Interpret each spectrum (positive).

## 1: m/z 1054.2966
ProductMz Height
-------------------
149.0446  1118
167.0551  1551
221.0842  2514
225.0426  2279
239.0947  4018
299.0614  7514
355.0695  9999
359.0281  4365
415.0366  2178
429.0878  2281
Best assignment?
Reads as siloxane background ion. (p = 0.95). Elutes at 20.2 min.

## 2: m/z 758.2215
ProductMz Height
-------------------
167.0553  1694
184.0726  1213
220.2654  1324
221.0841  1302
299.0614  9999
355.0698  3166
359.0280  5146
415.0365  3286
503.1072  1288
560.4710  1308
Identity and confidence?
Reads as siloxane background ion. (p = 0.95). Elutes at 20.2 min.

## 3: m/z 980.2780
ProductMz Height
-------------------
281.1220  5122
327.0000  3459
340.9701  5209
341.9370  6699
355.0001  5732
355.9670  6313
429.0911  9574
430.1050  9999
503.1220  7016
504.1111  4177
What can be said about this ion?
Reads as siloxane background ion. A better scan would help confirm this. (p = 0.93). Elutes at 20.2 min.

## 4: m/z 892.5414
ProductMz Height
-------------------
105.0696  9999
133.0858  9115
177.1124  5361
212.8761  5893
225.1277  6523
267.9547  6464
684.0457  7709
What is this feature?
Tentative composition C48H78NO14+. (p = 0.71). Elutes at 20.2 min.
Peak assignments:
- 225.1277 C16H17O+
- 105.0696 C8H9+

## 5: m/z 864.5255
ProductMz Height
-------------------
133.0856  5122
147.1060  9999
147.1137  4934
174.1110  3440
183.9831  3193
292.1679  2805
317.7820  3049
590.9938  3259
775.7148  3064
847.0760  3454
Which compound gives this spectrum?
By mass alone: 133.0856 C6H13O3+. Commonly read as 133.0856 (polyethylene glycol unit), though other structures fit. No formula scored well. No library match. Elutes at 20.2 min.

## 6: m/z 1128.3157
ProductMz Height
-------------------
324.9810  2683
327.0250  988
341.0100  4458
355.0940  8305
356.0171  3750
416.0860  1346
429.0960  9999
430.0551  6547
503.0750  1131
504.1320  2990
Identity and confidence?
Reads as siloxane background ion. A better scan would help confirm this. (p = 0.93). Elutes at 20.2 min.

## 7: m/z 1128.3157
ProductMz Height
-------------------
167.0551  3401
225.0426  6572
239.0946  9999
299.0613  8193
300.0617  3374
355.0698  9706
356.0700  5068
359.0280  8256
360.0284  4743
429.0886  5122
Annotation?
Reads as siloxane background ion. (p = 0.95). Elutes at 20.2 min.

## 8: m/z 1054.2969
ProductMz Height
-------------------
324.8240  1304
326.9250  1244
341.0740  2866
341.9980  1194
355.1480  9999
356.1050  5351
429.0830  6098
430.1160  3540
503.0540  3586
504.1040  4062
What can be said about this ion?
Reads as siloxane background ion. A better scan would help confirm this. (p = 0.93). Elutes at 20.3 min.

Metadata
Source: Komagataella phaffii
Instrument: Orbitrap ID-X
Study design: Lipidomics of the yeast Komagataella phaffii by reverse-phase LC-MS/MS and MSn on an Orbitrap ID-X. The data set serves lipid annotation using MS3 fragmentation; no experimental groups are compared.
Run details: material: yeast cells; method: reverse phase, positive mode, MSn (MS3) on Orbitrap ID-X
Project: Komagataella phaffii lipids RP IDX
